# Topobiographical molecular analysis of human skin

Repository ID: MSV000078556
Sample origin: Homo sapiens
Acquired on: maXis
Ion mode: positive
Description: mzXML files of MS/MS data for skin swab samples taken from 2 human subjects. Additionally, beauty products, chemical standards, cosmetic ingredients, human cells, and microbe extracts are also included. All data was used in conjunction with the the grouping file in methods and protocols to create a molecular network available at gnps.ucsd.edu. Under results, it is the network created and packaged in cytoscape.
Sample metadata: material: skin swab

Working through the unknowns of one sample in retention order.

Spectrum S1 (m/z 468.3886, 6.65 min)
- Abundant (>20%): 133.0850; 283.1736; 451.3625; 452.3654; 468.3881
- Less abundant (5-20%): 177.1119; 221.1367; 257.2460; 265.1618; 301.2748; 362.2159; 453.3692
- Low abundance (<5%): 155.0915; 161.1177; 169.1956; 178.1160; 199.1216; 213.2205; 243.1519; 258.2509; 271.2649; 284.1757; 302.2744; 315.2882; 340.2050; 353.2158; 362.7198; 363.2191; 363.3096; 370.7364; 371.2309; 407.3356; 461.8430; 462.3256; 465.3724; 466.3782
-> Tentatively Hexaethylene glycol monododecyl ether, CCCCCCCCCCCCOCCOCCOCCOCCOCCOCCO or a related isomer (C24H50O7, [M+NH4]+). Likely class: Organooxygen compounds. Estimated probability 0.67.
Ranked candidates for C24H50O7 [M+NH4]+: Hexaethylene glycol monododecyl ether, CCCCCCCCCCCCOCCOCCOCCOCCOCCOCCO: 67%; other: 33%
Peaks: 468.3881 = C24H54NO7+ precursor; 451.3625 = C24H51O7+ (NH3 lost); 363.3096 = C20H43O5+ (C4H11NO2 lost); 283.1736 = C12H27O7+ (C12H27N lost); 257.2460 = C16H33O2+; 213.2205 = C14H29O+

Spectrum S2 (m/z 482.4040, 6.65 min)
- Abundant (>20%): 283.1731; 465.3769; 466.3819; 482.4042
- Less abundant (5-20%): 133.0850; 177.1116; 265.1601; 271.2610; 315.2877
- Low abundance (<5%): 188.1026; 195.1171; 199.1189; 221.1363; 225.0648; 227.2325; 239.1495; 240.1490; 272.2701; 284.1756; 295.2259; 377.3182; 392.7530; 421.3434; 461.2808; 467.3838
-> Likely formula C25H52O7 ([M+NH4]+, ion C25H56NO7+). Likely class: Organooxygen compounds. Estimated probability 0.86.
Ranked candidates for C25H52O7 [M+NH4]+: CCCCCCCCCCCCCOCCOCCOCCOCCOCCOCCO: 33%; CC(C)CCCCCCCCCCOCCOCCOCCOCCOCCOCCO: 15%; other: 52%
Peaks: 482.4042 = C25H56NO7+ precursor; 465.3769 = C25H53O7+ (NH3 lost); 283.1731 = C12H27O7+ (C13H29N lost)

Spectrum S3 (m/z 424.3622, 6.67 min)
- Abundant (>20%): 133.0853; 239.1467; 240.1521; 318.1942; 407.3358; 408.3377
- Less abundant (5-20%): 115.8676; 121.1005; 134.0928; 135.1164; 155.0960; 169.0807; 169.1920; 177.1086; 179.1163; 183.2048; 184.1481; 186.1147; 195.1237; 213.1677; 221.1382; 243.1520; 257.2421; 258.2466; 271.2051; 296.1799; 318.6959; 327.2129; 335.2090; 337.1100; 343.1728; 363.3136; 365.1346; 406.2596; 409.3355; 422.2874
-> [M+NH4]+ of C22H46O6; probably Laureth-5, CCCCCCCCCCCCOCCOCCOCCOCCOCCO or a near isomer. Estimated probability 0.82.
Ranked candidates for C22H46O6 [M+NH4]+: Laureth-5, CCCCCCCCCCCCOCCOCCOCCOCCOCCO: 82%; other: 18%
Peaks: 407.3358 = C22H47O6+ (NH3 lost); 239.1467 = C10H23O6+ (C12H27N lost); 135.1164 = C10H15+; 121.1005 = C9H13+

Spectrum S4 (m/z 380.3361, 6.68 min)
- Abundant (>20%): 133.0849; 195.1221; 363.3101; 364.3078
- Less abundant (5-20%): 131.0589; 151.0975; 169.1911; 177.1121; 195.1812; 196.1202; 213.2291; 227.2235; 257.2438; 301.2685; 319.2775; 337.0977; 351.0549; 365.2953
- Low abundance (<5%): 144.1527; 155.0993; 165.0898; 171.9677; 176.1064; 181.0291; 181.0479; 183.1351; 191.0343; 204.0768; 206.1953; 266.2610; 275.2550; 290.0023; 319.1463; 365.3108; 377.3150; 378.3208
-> Best ion formula, uncertain: C20H46NO5+. Estimated probability 0.89.
Peaks: 364.3078 = C19H42NO5+ (CH4 lost); 363.3101 = C20H43O5+ (NH3 lost); 301.2685 = C18H37O3+ (C2H9NO2 lost); 275.2550 = C16H35O3+ (C4H11NO2 lost); 195.1221 = C8H19O5+ (C12H27N lost); 183.1351 = C11H19O2+ (C9H27NO3 lost)

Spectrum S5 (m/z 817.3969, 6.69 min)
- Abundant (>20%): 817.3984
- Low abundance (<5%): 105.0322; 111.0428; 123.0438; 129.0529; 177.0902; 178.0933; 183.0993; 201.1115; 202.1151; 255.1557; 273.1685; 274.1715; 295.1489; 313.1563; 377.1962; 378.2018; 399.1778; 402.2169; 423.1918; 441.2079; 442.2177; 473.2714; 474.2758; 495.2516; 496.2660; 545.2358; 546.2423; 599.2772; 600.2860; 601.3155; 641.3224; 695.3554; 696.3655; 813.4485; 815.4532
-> Likely formula C41H62O15 ([M+Na]+, ion C41H62NaO15+). Another ion of the same compound would help confirm this. Estimated probability 0.73.
Peaks: 817.3984 = C41H62NaO15+ precursor; 377.1962 = C21H29O6+; 201.1115 = C10H17O4+; 177.0902 = C11H13O2+; 123.0438 = C7H7O2+

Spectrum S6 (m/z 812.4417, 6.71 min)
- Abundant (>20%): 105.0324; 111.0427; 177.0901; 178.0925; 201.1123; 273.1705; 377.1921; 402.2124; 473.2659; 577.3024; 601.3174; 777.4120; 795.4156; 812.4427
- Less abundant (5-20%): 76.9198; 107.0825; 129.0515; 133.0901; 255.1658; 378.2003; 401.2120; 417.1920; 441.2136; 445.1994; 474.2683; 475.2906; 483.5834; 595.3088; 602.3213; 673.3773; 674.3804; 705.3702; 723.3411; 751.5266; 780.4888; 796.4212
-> Best ion formula, uncertain: C41H66NO15+. Estimated probability 0.79.
Peaks: 812.4427 = C41H66NO15+ precursor; 795.4156 = C41H63O15+ (NH3 lost); 705.3702 = C34H57O15+ (C7H9N lost); 674.3804 = C37H56NO10+ (C4H10O5 lost); 673.3773 = C34H57O13+ (C7H9NO2 lost); 601.3174 = C30H49O12+; 595.3088 = C31H47O11+; 475.2906 = C24H43O9+; 402.2124 = C19H32NO8+; 201.1123 = C10H17O4+; 177.0901 = C11H13O2+; 111.0427 = C6H7O2+; 105.0324 = C7H5O+

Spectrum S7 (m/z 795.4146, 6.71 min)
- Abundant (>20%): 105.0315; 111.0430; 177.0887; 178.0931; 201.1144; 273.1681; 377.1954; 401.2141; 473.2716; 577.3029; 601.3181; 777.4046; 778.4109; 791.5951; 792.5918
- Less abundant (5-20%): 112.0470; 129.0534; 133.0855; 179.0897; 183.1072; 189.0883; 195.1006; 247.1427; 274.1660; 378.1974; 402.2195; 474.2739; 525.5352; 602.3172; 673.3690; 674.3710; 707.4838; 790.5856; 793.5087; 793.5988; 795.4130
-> Best ion formula, uncertain: C41H63O15+. Another ion of the same compound would help confirm this. Estimated probability 0.76.
Peaks: 795.4130 = C41H63O15+ precursor; 777.4046 = C41H61O14+ (H2O lost); 673.3690 = C34H57O13+ (C7H6O2 lost); 601.3181 = C30H49O12+ (C11H14O3 lost); 473.2716 = C24H41O9+; 401.2141 = C20H33O8+; 377.1954 = C21H29O6+; 273.1681 = C14H25O5+; 195.1006 = C11H15O3+; 189.0883 = C12H13O2+; 179.0897 = C7H15O5+; 177.0887 = C11H13O2+; 133.0855 = C6H13O3+; 129.0534 = C6H9O3+; 111.0430 = C6H7O2+; 105.0315 = C7H5O+

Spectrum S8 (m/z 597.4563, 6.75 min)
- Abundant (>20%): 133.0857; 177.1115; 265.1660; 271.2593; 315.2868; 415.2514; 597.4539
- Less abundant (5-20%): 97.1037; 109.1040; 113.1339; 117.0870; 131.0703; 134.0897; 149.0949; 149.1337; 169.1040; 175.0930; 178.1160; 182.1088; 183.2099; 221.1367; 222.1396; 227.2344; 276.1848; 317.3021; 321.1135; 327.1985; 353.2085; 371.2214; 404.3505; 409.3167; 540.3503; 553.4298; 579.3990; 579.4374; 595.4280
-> Best ion formula, uncertain: C31H65O10+. Estimated probability 0.61.
Ranked candidates for C31H64O10 [M+H]+: CCCCCCCCCCCCCOCCOCCOCCOCCOCCOCCOCCOCCOCCO: 14%; CCCCCCCC(CCCCC)OCCOCCOCCOCCOCCOCCOCCOCCOCCO: 3%; other: 83%
Peaks: 597.4539 = C31H65O10+ precursor; 579.4374 = C31H63O9+ (H2O lost); 553.4298 = C29H61O9+ (C2H4O lost); 415.2514 = C18H39O10+ (C13H26 lost); 409.3167 = C21H45O7+ (C10H20O3 lost); 371.2214 = C16H35O9+; 327.1985 = C14H31O8+; 317.3021 = C19H41O3+; 315.2868 = C19H39O3+; 271.2593 = C17H35O2+; 265.1660 = C12H25O6+; 227.2344 = C15H31O+; 221.1367 = C10H21O5+; 183.2099 = C13H27+; 177.1115 = C8H17O4+; 149.0949 = C10H13O+; 133.0857 = C6H13O3+; 131.0703 = C6H11O3+

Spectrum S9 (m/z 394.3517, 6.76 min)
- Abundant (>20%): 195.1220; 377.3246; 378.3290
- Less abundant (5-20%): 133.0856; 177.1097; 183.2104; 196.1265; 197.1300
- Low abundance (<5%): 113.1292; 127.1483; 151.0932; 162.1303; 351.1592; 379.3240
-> Likely formula C21H44O5 ([M+NH4]+, ion C21H48NO5+). Estimated probability 0.89.
Ranked candidates for C21H44O5 [M+NH4]+: 2-[2-[2-(2-tridecoxyethoxy)ethoxy]ethoxy]ethanol, CCCCCCCCCCCCCOCCOCCOCCOCCO: 25%; 2-[2-[2-[2-(11-methyldodecoxy)ethoxy]ethoxy]ethoxy]ethanol, CC(C)CCCCCCCCCCOCCOCCOCCOCCO: 3%; other: 72%
Peaks: 377.3246 = C21H45O5+ (NH3 lost); 195.1220 = C8H19O5+ (C13H29N lost); 183.2104 = C13H27+

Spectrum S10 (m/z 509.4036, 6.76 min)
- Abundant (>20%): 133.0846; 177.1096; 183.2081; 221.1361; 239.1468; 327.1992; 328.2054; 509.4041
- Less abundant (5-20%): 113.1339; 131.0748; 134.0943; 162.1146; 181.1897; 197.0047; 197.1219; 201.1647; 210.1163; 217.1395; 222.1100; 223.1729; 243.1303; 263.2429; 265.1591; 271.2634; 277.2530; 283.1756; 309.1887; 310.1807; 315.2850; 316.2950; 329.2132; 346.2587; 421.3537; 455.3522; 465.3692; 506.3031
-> Likely formula C27H56O8 ([M+H]+, ion C27H57O8+). This scan alone may not settle the call. Estimated probability 0.82.
Ranked candidates for C27H56O8 [M+H]+: CCCCCCCCCCCCCOCCOCCOCCOCCOCCOCCOCCO: 22%; CC(C)CCCCCCCCCCOCCOCCOCCOCCOCCOCCOCCO: 9%; other: 69%
Peaks: 509.4041 = C27H57O8+ precursor; 421.3537 = C23H49O6+ (C4H8O2 lost); 327.1992 = C14H31O8+ (C13H26 lost); 315.2850 = C19H39O3+ (C8H18O5 lost); 309.1887 = C14H29O7+; 283.1756 = C12H27O7+; 277.2530 = C19H33O+; 271.2634 = C17H35O2+; 239.1468 = C10H23O6+; 201.1647 = C15H21+; 183.2081 = C13H27+

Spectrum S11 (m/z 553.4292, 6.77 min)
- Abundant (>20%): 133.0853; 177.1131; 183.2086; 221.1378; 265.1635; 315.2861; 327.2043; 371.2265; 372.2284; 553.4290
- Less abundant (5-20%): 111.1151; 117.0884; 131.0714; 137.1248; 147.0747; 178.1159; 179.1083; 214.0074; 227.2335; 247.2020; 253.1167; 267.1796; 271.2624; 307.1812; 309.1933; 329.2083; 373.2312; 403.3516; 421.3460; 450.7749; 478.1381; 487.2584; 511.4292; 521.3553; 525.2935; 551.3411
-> Best ion formula, uncertain: C29H61O9+. This scan alone may not settle the call. Estimated probability 0.76.
Peaks: 553.4290 = C29H61O9+ precursor; 421.3460 = C23H49O6+ (C6H12O3 lost); 403.3516 = C27H47O2+ (C2H14O7 lost); 371.2265 = C16H35O9+ (C13H26 lost); 315.2861 = C19H39O3+; 271.2624 = C17H35O2+; 267.1796 = C12H27O6+; 265.1635 = C12H25O6+; 247.2020 = C17H27O+; 227.2335 = C15H31O+; 221.1378 = C10H21O5+; 183.2086 = C13H27+; 177.1131 = C8H17O4+; 133.0853 = C6H13O3+; 131.0714 = C6H11O3+; 111.1151 = C8H15+

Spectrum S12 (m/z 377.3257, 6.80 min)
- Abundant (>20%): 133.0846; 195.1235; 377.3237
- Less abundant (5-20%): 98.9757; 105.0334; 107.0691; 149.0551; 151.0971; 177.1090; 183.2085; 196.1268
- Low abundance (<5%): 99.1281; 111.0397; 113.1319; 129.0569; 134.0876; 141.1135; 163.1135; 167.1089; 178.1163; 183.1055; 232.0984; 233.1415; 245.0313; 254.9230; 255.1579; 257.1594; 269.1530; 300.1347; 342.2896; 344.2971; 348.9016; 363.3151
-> Tentatively 2-[2-[2-(2-tridecoxyethoxy)ethoxy]ethoxy]ethanol, CCCCCCCCCCCCCOCCOCCOCCOCCO or a related isomer (C21H44O5, [M+H]+). Estimated probability 0.53.
Ranked candidates for C21H44O5 [M+H]+: 2-[2-[2-(2-tridecoxyethoxy)ethoxy]ethoxy]ethanol, CCCCCCCCCCCCCOCCOCCOCCOCCO: 53%; other: 47%
Peaks: 377.3237 = C21H45O5+ precursor; 195.1235 = C8H19O5+ (C13H26 lost); 183.2085 = C13H27+ (C8H18O5 lost); 151.0971 = C6H15O4+; 113.1319 = C8H17+; 107.0691 = C4H11O3+

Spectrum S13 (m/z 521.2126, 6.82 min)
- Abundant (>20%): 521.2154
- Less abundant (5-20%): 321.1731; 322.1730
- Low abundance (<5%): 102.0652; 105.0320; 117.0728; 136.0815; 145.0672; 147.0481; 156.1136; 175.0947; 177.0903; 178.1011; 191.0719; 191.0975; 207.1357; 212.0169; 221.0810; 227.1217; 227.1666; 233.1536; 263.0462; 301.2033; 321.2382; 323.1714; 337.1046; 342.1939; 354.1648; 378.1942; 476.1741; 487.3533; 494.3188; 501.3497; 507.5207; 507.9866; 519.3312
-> Best ion formula, uncertain: C28H34NaO8+. Another ion of the same compound would help confirm this.

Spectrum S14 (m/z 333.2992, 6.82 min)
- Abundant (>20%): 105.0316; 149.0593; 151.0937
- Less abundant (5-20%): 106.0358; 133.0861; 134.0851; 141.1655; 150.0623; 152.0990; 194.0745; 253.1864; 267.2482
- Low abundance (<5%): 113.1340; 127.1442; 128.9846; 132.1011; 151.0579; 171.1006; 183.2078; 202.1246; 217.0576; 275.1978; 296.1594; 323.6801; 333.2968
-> The ion is C19H41O4+. This scan alone may not settle the call.

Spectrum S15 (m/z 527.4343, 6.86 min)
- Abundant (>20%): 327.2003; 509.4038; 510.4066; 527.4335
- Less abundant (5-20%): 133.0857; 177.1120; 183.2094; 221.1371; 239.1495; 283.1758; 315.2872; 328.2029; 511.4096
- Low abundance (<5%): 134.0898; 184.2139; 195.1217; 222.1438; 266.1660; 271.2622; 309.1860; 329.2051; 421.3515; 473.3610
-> Best ion formula, uncertain: C27H60NO8+. The selected precursor is its M+1 isotope peak. Estimated probability 0.62.

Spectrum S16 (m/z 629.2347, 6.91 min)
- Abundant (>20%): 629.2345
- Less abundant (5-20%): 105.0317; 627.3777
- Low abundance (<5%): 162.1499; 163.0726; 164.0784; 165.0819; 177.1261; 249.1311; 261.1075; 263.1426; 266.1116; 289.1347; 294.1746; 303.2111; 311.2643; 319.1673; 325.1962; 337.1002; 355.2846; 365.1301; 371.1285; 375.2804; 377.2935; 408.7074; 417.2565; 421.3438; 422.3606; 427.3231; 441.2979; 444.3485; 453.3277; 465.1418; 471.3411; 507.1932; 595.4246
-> The ion is C36H37O10+. Another ion of the same compound would help confirm this.
